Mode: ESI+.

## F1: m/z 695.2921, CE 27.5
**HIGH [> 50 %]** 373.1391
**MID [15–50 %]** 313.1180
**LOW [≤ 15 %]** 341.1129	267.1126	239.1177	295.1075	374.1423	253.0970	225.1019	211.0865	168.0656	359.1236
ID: Ion C35H43N4O11+, likely [M+H]+ of C35H42N4O11; structure open. Class: Tetrapyrroles and derivatives. Estimated probability 0.81.
Fragment ions: 373.1391 = C19H21N2O6+; 341.1129 = C18H17N2O5+; 313.1180 = C17H17N2O4+; 295.1075 = C17H15N2O3+; 267.1126 = C16H15N2O2+; 253.0970 = C15H13N2O2+; 239.1177 = C15H15N2O+; 225.1019 = C14H13N2O+; 211.0865 = C13H11N2O+

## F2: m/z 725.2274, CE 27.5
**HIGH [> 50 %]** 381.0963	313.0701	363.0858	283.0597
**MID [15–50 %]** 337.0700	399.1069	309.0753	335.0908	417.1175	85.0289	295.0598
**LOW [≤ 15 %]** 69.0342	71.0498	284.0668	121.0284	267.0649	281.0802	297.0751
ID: Ion C33H41O18+, likely [M+H]+ of C33H40O18; structure open.

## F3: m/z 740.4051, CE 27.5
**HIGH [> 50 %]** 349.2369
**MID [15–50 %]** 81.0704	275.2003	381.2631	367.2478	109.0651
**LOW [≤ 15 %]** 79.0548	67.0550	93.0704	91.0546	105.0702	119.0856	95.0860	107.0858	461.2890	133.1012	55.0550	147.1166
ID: Ion C34H62NO16+, likely [M+NH4]+ of C34H58O16; structure open. Estimated probability 0.77.
Fragment ions: 367.2478 = C21H35O5+; 275.2003 = C18H27O2+; 147.1166 = C11H15+; 133.1012 = C10H13+; 119.0856 = C9H11+; 109.0651 = C7H9O+; 107.0858 = C8H11+; 105.0702 = C8H9+; 95.0860 = C7H11+; 93.0704 = C7H9+; 91.0546 = C7H7+; 81.0704 = C6H9+; 79.0548 = C6H7+; 67.0550 = C5H7+; 55.0550 = C4H7+

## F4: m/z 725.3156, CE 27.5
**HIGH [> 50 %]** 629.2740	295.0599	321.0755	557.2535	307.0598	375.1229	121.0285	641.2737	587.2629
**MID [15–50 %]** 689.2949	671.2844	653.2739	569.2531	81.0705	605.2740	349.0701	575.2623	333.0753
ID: Small ions: 81.0705 C6H9+. No confident formula. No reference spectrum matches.

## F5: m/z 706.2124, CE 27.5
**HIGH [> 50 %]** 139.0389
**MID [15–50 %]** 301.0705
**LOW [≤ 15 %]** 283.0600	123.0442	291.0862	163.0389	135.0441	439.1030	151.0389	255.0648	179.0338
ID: Best ion formula, uncertain: C36H36NO14+. Estimated probability 0.51.
Fragment ions: 439.1030 = C23H19O9+; 301.0705 = C16H13O6+; 291.0862 = C15H15O6+; 283.0600 = C16H11O5+; 255.0648 = C15H11O4+; 179.0338 = C9H7O4+; 163.0389 = C9H7O3+; 151.0389 = C8H7O3+; 139.0389 = C7H7O3+; 135.0441 = C8H7O2+; 123.0442 = C7H7O2+

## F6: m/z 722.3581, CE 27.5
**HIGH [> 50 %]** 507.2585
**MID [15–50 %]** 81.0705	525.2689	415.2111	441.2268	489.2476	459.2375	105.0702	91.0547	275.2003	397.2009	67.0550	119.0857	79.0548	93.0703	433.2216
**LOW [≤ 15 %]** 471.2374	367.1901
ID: Small ions: 119.0857 C9H11+, 105.0702 C8H9+, 93.0703 C7H9+, 91.0547 C7H7+, 81.0705 C6H9+, 79.0548 C6H7+. Often a marker: 91.0547 (benzyl or tropylium); isomers are possible. No confident formula. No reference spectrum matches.

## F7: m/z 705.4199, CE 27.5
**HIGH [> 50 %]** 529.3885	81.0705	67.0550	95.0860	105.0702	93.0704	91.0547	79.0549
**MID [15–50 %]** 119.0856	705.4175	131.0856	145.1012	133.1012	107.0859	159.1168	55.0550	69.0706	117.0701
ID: Best ion formula, uncertain: C39H61O11+. Estimated probability 0.81.
Fragment ions: 705.4175 = C39H61O11+ (precursor); 529.3885 = C33H53O5+; 159.1168 = C12H15+; 145.1012 = C11H13+; 133.1012 = C10H13+; 131.0856 = C10H11+; 119.0856 = C9H11+; 117.0701 = C9H9+; 107.0859 = C8H11+; 105.0702 = C8H9+; 95.0860 = C7H11+; 93.0704 = C7H9+; 91.0547 = C7H7+; 81.0705 = C6H9+; 79.0549 = C6H7+; 69.0706 = C5H9+; 67.0550 = C5H7+; 55.0550 = C4H7+

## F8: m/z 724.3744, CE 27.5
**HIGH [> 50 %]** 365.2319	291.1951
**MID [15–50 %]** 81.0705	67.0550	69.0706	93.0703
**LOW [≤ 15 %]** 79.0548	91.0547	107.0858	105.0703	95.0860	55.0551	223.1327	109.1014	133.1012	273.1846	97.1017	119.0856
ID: Ion C33H58NO16+, likely [M+NH4]+ of C33H54O16; structure open. Estimated probability 0.76.
Fragment ions: 365.2319 = C21H33O5+; 291.1951 = C18H27O3+; 273.1846 = C18H25O2+; 223.1327 = C13H19O3+; 133.1012 = C10H13+; 119.0856 = C9H11+; 109.1014 = C8H13+; 107.0858 = C8H11+; 105.0703 = C8H9+; 97.1017 = C7H13+; 95.0860 = C7H11+; 93.0703 = C7H9+; 91.0547 = C7H7+; 81.0705 = C6H9+; 79.0548 = C6H7+; 69.0706 = C5H9+; 67.0550 = C5H7+; 55.0551 = C4H7+

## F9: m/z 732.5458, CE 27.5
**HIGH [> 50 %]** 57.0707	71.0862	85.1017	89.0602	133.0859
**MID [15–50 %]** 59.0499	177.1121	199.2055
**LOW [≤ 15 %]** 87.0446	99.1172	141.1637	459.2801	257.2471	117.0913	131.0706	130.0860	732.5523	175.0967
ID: Ion C36H78NO13+, likely [M+NH4]+ of C36H74O13; structure open. Class: Organooxygen compounds. Estimated probability 0.88.
Chance of each structure for C36H74O13 [M+NH4]+: CCCCCCCCCCCCOCCOCCOCCOCCOCCOCCOCCOCCOCCOCCOCCOCCO 0.46; something else 0.54
Fragment ions: 732.5523 = C36H78NO13+ (precursor); 459.2801 = C20H43O11+; 257.2471 = C16H33O2+; 199.2055 = C13H27O+; 177.1121 = C8H17O4+; 141.1637 = C10H21+; 133.0859 = C6H13O3+; 131.0706 = C6H11O3+; 117.0913 = C6H13O2+; 99.1172 = C7H15+; 89.0602 = C4H9O2+; 87.0446 = C4H7O2+; 85.1017 = C6H13+; 71.0862 = C5H11+; 59.0499 = C3H7O+; 57.0707 = C4H9+

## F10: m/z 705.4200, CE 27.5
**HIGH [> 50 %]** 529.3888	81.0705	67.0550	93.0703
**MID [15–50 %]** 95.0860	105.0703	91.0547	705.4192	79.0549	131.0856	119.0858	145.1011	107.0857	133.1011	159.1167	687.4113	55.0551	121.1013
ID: Best ion formula, uncertain: C39H61O11+. Estimated probability 0.81.
Fragment ions: 705.4192 = C39H61O11+ (precursor); 687.4113 = C39H59O10+; 529.3888 = C33H53O5+; 159.1167 = C12H15+; 145.1011 = C11H13+; 133.1011 = C10H13+; 131.0856 = C10H11+; 121.1013 = C9H13+; 119.0858 = C9H11+; 107.0857 = C8H11+; 105.0703 = C8H9+; 95.0860 = C7H11+; 93.0703 = C7H9+; 91.0547 = C7H7+; 81.0705 = C6H9+; 79.0549 = C6H7+; 67.0550 = C5H7+; 55.0551 = C4H7+

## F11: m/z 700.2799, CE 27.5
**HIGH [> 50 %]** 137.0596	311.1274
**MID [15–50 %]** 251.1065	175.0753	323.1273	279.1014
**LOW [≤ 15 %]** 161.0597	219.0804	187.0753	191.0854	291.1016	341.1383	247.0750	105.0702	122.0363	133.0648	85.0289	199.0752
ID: [M+NH4]+ of C32H42O16; a weak lead is COc1cc(C2Oc3c(OC)cc(C=CCOC4OC(CO)C(O)C(O)C4O)cc3C2CO)ccc1OC1OC(CO)C(O)C(O)C1O or something close to it. Class: 2-arylbenzofuran flavonoids. Estimated probability 0.52.
Fragment ions: 341.1383 = C20H21O5+; 291.1016 = C19H15O3+; 279.1014 = C18H15O3+; 251.1065 = C17H15O2+; 247.0750 = C17H11O2+; 219.0804 = C16H11O+; 199.0752 = C13H11O2+; 191.0854 = C15H11+; 187.0753 = C12H11O2+; 175.0753 = C11H11O2+; 161.0597 = C10H9O2+; 137.0596 = C8H9O2+; 133.0648 = C9H9O+; 105.0702 = C8H9+; 85.0289 = C4H5O2+

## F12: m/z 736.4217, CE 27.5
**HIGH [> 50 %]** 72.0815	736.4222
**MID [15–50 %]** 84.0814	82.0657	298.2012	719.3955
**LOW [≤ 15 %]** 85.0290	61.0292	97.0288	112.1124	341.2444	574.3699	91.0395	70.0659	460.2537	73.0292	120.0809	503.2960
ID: Small ions: 120.0809 C8H10N+, 112.1124 C7H14N+, 97.0288 C5H5O2+, 91.0395 C3H7O3+, 85.0290 C4H5O2+, 84.0814 C5H10N+, 82.0657 C5H8N+. Often a marker: 84.0814 (lysine or pipecolate immonium); isomers are possible. No confident formula. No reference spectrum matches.

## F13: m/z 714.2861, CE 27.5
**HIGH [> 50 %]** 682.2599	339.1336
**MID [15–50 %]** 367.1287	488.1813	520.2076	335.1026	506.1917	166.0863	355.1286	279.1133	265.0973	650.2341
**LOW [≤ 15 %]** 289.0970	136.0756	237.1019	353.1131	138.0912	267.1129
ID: Ion C35H44N3O13+, likely [M+H]+ of C35H43N3O13; structure open. Estimated probability 0.81.
Fragment ions: 650.2341 = C33H36N3O11+; 520.2076 = C28H30N3O7+; 506.1917 = C24H30N2O10+•; 488.1813 = C27H26N3O6+; 367.1287 = C20H19N2O5+; 355.1286 = C19H19N2O5+; 353.1131 = C19H17N2O5+; 339.1336 = C19H19N2O4+; 335.1026 = C19H15N2O4+; 289.0970 = C18H13N2O2+; 279.1133 = C17H15N2O2+; 267.1129 = C16H15N2O2+; 265.0973 = C16H13N2O2+; 237.1019 = C15H13N2O+; 166.0863 = C9H12NO2+; 138.0912 = C8H12NO+; 136.0756 = C8H10NO+

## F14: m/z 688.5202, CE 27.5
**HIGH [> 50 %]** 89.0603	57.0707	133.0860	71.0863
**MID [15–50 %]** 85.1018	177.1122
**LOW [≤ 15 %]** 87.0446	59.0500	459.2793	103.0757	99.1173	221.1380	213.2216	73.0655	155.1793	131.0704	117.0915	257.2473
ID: [M+NH4]+ of C34H70O12; a weak lead is CCCCCCCCCCCCOCCOCCOCCOCCOCCOCCOCCOCCOCCOCCOCCO or something close to it. Class: Organooxygen compounds. Estimated probability 0.56.
Chance of each structure for C34H70O12 [M+NH4]+: CCCCCCCCCCCCOCCOCCOCCOCCOCCOCCOCCOCCOCCOCCOCCO 0.56; something else 0.44
Fragment ions: 257.2473 = C16H33O2+; 221.1380 = C10H21O5+; 213.2216 = C14H29O+; 177.1122 = C8H17O4+; 155.1793 = C11H23+; 133.0860 = C6H13O3+; 131.0704 = C6H11O3+; 117.0915 = C6H13O2+; 103.0757 = C5H11O2+; 99.1173 = C7H15+; 89.0603 = C4H9O2+; 87.0446 = C4H7O2+; 85.1018 = C6H13+; 73.0655 = C4H9O+; 71.0863 = C5H11+; 59.0500 = C3H7O+; 57.0707 = C4H9+

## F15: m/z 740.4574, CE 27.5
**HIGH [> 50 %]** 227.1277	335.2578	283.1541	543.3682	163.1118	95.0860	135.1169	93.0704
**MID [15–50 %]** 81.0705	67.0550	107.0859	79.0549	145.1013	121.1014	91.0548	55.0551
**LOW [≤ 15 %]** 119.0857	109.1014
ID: Best ion formula, uncertain: C39H66NO12+. Estimated probability 0.64.
Fragment ions: 543.3682 = C33H51O6+; 335.2578 = C21H35O3+; 283.1541 = C15H23O5+; 227.1277 = C12H19O4+; 163.1118 = C11H15O+; 145.1013 = C11H13+; 135.1169 = C10H15+; 121.1014 = C9H13+; 119.0857 = C9H11+; 109.1014 = C8H13+; 107.0859 = C8H11+; 95.0860 = C7H11+; 93.0704 = C7H9+; 91.0548 = C7H7+; 81.0705 = C6H9+; 79.0549 = C6H7+; 67.0550 = C5H7+; 55.0551 = C4H7+

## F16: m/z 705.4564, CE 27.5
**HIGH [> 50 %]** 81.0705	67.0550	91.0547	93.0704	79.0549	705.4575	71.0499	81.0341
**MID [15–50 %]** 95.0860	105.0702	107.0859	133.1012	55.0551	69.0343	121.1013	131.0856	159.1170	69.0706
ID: Small ions: 159.1170 C12H15+, 133.1012 C10H13+, 131.0856 C10H11+, 121.1013 C9H13+, 107.0859 C8H11+, 105.0702 C8H9+, 95.0860 C7H11+, 93.0704 C7H9+, 91.0547 C7H7+. Often a marker: 91.0547 (benzyl or tropylium); isomers are possible. No confident formula. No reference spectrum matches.

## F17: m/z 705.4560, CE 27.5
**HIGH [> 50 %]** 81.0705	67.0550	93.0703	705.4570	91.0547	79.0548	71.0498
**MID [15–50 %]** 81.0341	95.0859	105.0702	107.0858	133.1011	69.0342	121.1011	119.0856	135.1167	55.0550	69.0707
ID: Small ions: 135.1167 C10H15+, 133.1011 C10H13+, 121.1011 C9H13+, 119.0856 C9H11+, 107.0858 C8H11+, 105.0702 C8H9+, 95.0859 C7H11+, 93.0703 C7H9+, 91.0547 C7H7+, 81.0705 C6H9+, 81.0341 C5H5O+, 79.0548 C6H7+. Often a marker: 91.0547 (benzyl or tropylium); isomers are possible. No confident formula. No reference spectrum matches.

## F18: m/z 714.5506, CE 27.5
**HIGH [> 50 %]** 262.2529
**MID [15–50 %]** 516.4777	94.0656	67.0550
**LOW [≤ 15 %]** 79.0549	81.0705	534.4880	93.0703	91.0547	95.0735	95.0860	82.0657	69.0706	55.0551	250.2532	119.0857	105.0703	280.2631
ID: Tentatively the lipid HexCer 34:2;O3 (C40H75NO9, [M+H]+). Estimated probability 0.60.
Fragment ions: 534.4880 = C34H64NO3+; 516.4777 = C34H62NO2+; 280.2631 = C18H34NO+; 262.2529 = C18H32N+; 250.2532 = C17H32N+; 119.0857 = C9H11+; 105.0703 = C8H9+; 95.0860 = C7H11+; 94.0656 = C6H8N+; 93.0703 = C7H9+; 91.0547 = C7H7+; 82.0657 = C5H8N+; 81.0705 = C6H9+; 79.0549 = C6H7+; 69.0706 = C5H9+; 67.0550 = C5H7+; 55.0551 = C4H7+

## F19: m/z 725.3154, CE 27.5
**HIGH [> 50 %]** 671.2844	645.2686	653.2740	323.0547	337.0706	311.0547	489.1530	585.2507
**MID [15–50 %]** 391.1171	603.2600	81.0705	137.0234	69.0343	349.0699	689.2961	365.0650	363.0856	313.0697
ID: Neutral losses: 2 H2O to 689.2961, 3 H2O to 671.2844. Small ions: 81.0705 C6H9+. Candidate ion formulas, none certain: C38H46N4NaO9+ (96% of fragment height). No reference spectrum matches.

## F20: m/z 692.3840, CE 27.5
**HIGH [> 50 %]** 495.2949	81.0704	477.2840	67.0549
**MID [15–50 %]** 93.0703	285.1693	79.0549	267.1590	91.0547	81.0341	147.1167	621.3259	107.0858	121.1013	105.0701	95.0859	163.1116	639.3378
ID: Tentatively the lipid MGDG 24:4;O4 (C33H54O14, [M+NH4]+). Estimated probability 0.50.
Fragment ions: 639.3378 = C33H51O12+; 495.2949 = C27H43O8+; 285.1693 = C15H25O5+; 267.1590 = C15H23O4+; 163.1116 = C11H15O+; 147.1167 = C11H15+; 121.1013 = C9H13+; 107.0858 = C8H11+; 105.0701 = C8H9+; 95.0859 = C7H11+; 93.0703 = C7H9+; 91.0547 = C7H7+; 81.0704 = C6H9+; 81.0341 = C5H5O+; 79.0549 = C6H7+; 67.0549 = C5H7+

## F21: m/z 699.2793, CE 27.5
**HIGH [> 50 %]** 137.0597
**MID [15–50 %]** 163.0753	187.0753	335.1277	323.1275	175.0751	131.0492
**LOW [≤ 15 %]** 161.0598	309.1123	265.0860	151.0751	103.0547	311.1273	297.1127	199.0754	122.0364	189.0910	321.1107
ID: Best ion formula, uncertain: C40H43O11+. Estimated probability 0.57.
Fragment ions: 335.1277 = C21H19O4+; 323.1275 = C20H19O4+; 309.1123 = C19H17O4+; 297.1127 = C18H17O4+; 265.0860 = C17H13O3+; 199.0754 = C13H11O2+; 189.0910 = C12H13O2+; 187.0753 = C12H11O2+; 175.0751 = C11H11O2+; 163.0753 = C10H11O2+; 161.0598 = C10H9O2+; 151.0751 = C9H11O2+; 137.0597 = C8H9O2+; 131.0492 = C9H7O+; 103.0547 = C8H7+

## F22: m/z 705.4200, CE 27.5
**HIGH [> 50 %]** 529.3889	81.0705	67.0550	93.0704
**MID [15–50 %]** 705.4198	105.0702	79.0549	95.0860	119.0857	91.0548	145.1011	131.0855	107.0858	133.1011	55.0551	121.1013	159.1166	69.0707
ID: Best ion formula, uncertain: C39H61O11+. Estimated probability 0.81.
Fragment ions: 705.4198 = C39H61O11+ (precursor); 529.3889 = C33H53O5+; 159.1166 = C12H15+; 145.1011 = C11H13+; 133.1011 = C10H13+; 131.0855 = C10H11+; 121.1013 = C9H13+; 119.0857 = C9H11+; 107.0858 = C8H11+; 105.0702 = C8H9+; 95.0860 = C7H11+; 93.0704 = C7H9+; 91.0548 = C7H7+; 81.0705 = C6H9+; 79.0549 = C6H7+; 69.0707 = C5H9+; 67.0550 = C5H7+; 55.0551 = C4H7+

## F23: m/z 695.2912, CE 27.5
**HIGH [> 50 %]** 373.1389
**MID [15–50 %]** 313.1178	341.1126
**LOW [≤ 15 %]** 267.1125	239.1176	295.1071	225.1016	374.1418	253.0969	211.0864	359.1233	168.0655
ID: Ion C35H43N4O11+, likely [M+H]+ of C35H42N4O11; structure open.

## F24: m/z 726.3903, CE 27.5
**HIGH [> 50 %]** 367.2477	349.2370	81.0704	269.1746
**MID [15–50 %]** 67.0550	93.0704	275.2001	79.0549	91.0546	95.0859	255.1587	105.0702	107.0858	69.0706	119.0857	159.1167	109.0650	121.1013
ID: Small ions: 159.1167 C12H15+, 121.1013 C9H13+, 119.0857 C9H11+, 109.0650 C7H9O+, 107.0858 C8H11+, 105.0702 C8H9+, 95.0859 C7H11+, 93.0704 C7H9+, 91.0546 C7H7+, 81.0704 C6H9+. Often a marker: 91.0546 (benzyl or tropylium); isomers are possible. No confident formula. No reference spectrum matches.

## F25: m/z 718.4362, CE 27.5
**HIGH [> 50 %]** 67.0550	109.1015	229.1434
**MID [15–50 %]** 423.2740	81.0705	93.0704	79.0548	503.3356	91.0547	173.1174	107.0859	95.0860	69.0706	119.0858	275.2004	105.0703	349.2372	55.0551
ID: Ion C36H64NO13+, likely [M+NH4]+ of C36H60O13; structure open. Estimated probability 0.77.
Fragment ions: 423.2740 = C24H39O6+; 349.2372 = C21H33O4+; 275.2004 = C18H27O2+; 229.1434 = C12H21O4+; 173.1174 = C9H17O3+; 119.0858 = C9H11+; 109.1015 = C8H13+; 107.0859 = C8H11+; 105.0703 = C8H9+; 95.0860 = C7H11+; 93.0704 = C7H9+; 91.0547 = C7H7+; 81.0705 = C6H9+; 79.0548 = C6H7+; 69.0706 = C5H9+; 67.0550 = C5H7+; 55.0551 = C4H7+

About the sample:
Study organism: Passiflora edulis
Instrument: Q Exactive
Project: Reference metabolome of Passiflora edulis, several tissues, redundant spectra removed
